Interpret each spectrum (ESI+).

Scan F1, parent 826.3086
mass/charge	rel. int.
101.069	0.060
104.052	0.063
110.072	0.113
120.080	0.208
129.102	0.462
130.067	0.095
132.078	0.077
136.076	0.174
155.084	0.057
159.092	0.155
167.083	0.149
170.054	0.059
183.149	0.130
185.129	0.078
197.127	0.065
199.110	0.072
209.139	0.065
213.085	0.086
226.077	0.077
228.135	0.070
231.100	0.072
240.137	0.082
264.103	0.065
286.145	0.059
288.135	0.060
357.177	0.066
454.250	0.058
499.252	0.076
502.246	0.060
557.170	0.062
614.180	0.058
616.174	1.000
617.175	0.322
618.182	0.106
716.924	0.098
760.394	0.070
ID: Low-mass fragments fit 136.076 C8H10NO+, 120.080 C8H10N+. Often a marker: 136.076 (tyrosine immonium), 120.080 (phenylalanine immonium); isomers are possible. No confident formula. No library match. It comes off at 7.6 min.

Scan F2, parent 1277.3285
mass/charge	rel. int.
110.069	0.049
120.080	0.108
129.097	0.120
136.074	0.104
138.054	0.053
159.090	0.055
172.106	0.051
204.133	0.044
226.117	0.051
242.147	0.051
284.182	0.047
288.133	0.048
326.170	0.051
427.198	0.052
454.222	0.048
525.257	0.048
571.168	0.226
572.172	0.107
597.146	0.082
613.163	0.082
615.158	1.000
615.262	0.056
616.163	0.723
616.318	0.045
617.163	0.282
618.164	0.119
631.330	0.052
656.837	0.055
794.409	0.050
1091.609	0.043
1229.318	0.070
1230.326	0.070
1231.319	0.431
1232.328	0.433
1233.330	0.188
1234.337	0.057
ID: Precursor loses CH2O2 to 1231.319. Low-mass fragments fit 159.090 C10H11N2+, 120.080 C8H10N+. No confident formula. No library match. It comes off at 7.6 min.

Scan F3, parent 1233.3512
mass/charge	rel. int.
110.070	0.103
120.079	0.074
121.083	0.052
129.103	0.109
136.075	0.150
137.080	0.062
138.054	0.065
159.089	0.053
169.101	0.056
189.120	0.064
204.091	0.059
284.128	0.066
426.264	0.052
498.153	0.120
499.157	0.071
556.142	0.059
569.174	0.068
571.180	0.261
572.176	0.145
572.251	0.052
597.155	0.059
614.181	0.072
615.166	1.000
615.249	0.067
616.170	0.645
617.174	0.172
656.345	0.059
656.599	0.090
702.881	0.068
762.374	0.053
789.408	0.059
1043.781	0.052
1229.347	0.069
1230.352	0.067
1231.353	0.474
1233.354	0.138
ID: Low-mass fragments fit 169.101 C13H13+, 129.103 C6H13N2O+, 110.070 C5H8N3+. No confident formula. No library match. It comes off at 7.7 min.

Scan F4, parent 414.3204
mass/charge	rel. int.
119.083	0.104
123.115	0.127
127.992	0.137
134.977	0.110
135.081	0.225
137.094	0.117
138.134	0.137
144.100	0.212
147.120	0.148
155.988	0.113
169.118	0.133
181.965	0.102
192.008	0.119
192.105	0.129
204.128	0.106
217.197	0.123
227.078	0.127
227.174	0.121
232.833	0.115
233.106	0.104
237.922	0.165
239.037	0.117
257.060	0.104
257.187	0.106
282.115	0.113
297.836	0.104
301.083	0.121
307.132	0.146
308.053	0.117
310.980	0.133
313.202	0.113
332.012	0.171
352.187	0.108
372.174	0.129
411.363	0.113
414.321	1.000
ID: Best ion formula, uncertain: C23H44NO5+. Some main peaks are unassigned, so the spectrum may be mixed. It comes off at 7.8 min.

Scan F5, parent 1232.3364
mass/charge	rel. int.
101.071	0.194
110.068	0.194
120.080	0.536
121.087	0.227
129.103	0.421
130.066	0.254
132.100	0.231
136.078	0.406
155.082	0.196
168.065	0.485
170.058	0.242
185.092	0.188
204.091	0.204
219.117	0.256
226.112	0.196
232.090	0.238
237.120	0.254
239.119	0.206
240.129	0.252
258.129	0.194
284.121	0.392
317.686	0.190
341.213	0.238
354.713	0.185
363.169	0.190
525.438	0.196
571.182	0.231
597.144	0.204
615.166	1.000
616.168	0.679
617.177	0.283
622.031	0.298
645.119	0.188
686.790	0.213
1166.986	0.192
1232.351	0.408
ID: Low-mass fragments fit 130.066 C9H8N+, 120.080 C8H10N+, 101.071 C4H9N2O+. Often a marker: 130.066 (indole methylene), 120.080 (phenylalanine immonium); isomers are possible. No confident formula. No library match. It comes off at 7.8 min.

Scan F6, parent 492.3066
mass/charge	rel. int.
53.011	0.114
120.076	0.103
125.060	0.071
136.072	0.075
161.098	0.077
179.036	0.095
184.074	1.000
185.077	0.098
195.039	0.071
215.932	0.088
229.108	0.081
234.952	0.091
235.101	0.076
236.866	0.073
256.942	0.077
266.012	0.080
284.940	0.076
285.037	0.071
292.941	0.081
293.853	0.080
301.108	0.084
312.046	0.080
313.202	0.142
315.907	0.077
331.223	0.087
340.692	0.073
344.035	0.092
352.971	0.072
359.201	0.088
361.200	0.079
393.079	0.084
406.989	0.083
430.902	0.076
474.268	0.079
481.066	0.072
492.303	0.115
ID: Best ion formula, uncertain: C24H47NO7P+. Confidence 0.56. It comes off at 8.0 min.
Annotated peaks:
492.303 C24H47NO7P+ precursor
184.074 C5H15NO4P+
125.060 C7H9O2+

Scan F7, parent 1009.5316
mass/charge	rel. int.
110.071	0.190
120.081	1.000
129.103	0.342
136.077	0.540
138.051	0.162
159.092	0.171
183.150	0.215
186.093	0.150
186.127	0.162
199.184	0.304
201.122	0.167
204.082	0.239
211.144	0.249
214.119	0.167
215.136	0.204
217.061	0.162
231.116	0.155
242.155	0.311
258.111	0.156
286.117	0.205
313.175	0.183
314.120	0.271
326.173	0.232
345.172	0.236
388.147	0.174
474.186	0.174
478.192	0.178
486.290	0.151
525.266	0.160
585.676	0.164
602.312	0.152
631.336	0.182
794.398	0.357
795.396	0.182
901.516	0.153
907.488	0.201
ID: Low-mass fragments fit 129.103 C6H13N2O+, 120.081 C8H10N+, 110.071 C5H8N3+. Often a marker: 120.081 (phenylalanine immonium), 110.071 (histidine immonium); isomers are possible. No confident formula. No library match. It comes off at 8.0 min.

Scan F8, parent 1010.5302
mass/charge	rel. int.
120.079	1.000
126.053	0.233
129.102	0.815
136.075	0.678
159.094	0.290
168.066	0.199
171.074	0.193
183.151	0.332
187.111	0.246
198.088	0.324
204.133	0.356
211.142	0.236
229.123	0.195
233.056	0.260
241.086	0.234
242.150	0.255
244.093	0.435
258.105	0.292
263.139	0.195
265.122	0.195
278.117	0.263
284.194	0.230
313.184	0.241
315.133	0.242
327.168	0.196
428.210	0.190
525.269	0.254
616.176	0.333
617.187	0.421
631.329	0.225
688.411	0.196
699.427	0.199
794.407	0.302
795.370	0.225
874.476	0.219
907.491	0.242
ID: Low-mass fragments fit 129.102 C6H13N2O+. No confident formula. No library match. It comes off at 8.1 min.

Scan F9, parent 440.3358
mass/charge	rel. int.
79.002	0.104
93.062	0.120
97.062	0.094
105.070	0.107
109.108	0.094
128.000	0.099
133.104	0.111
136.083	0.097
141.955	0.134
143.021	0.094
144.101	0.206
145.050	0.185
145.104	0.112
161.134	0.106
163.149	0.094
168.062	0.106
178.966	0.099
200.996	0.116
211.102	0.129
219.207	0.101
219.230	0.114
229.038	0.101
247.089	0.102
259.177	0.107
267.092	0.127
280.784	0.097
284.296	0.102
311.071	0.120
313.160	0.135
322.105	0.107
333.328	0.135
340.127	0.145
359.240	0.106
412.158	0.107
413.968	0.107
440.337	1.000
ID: Best ion formula, uncertain: C25H46NO5+. A better scan would help confirm this. Some main peaks are unassigned, so the spectrum may be mixed. It comes off at 8.1 min.

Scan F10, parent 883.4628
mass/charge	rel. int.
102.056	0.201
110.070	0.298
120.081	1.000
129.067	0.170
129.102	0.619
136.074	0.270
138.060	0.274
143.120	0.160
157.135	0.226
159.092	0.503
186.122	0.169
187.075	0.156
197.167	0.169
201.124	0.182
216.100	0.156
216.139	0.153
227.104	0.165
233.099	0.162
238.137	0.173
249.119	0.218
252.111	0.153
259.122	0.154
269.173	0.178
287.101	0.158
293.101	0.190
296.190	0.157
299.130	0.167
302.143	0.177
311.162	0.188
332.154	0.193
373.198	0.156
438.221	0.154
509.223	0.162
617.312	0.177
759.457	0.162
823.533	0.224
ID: Low-mass fragments fit 120.081 C8H10N+, 102.056 C4H8NO2+. Often a marker: 120.081 (phenylalanine immonium); isomers are possible. No confident formula. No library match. It comes off at 8.1 min.

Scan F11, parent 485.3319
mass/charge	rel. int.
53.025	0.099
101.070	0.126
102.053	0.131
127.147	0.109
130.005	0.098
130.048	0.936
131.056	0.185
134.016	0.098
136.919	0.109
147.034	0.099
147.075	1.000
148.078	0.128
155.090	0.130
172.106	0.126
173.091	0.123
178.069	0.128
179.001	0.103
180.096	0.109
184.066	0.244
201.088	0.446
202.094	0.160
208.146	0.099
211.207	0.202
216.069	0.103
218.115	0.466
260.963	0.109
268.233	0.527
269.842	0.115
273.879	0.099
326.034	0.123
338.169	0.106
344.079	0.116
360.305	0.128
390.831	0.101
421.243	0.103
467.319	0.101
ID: Precursor loses H2O to 467.319. Low-mass fragments fit 147.075 C5H11N2O3+, 127.147 C9H19+, 101.070 C4H9N2O+. No confident formula. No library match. It comes off at 8.2 min.

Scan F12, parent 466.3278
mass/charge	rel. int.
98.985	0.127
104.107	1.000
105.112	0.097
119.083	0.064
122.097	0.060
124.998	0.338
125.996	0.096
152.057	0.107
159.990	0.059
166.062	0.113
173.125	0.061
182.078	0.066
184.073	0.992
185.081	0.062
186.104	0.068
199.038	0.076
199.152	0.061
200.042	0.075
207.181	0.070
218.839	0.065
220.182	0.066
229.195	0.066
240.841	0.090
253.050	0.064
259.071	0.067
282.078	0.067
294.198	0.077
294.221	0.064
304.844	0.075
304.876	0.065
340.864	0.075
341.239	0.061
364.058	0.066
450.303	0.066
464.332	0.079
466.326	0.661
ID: Likely the lipid LPC O-15:1 (C23H48NO6P, [M+H]+). Confidence 0.76. It comes off at 8.2 min.
Annotated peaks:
466.326 C23H49NO6P+ precursor
229.195 C17H25+
184.073 C5H15NO4P+
166.062 C5H13NO3P+
125.996 CH5NO4P+
122.097 C8H12N+
104.107 C5H14NO+

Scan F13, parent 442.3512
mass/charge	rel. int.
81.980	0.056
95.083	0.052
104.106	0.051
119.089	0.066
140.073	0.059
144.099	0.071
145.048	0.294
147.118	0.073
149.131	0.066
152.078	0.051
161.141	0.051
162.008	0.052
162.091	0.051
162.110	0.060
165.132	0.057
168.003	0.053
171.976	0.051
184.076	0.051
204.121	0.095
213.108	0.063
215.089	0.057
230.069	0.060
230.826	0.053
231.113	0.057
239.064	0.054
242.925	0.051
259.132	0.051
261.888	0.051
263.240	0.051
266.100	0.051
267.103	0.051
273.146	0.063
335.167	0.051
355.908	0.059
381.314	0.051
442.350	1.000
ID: Low-mass fragments fit 104.106 C5H14NO+. Often a marker: 104.106 (choline); isomers are possible. No confident formula. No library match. It comes off at 8.6 min.

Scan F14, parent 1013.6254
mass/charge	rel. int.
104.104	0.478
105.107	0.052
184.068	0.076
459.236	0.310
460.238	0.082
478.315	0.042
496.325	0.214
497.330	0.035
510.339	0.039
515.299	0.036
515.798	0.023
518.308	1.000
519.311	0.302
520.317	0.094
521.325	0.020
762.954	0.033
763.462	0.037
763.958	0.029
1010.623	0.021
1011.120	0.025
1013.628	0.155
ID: No confident formula. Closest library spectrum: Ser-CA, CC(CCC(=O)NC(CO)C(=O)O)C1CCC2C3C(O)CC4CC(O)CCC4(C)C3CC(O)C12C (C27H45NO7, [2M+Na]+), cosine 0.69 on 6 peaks; too weak to name it. It comes off at 8.8 min.

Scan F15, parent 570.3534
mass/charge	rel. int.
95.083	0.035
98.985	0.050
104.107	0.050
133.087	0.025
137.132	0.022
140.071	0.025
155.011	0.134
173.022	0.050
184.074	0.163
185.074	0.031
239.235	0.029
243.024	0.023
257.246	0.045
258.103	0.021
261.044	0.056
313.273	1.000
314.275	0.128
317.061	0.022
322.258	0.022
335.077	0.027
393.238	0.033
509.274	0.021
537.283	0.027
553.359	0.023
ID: Best ion formula, uncertain: C30H53NO7P+. A better scan would help confirm this. Confidence 0.75. It comes off at 8.9 min.
Annotated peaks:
313.273 C19H37O3+
257.246 C16H33O2+
184.074 C12H10NO+
104.107 C5H14NO+
98.985 H4O4P+

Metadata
Sample origin: Homo sapiens
Acquired on: maXis
Preparation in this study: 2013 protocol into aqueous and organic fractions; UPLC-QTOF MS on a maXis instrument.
Method: aqueous extract, maXis
Material: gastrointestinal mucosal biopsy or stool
Study: Human dataset
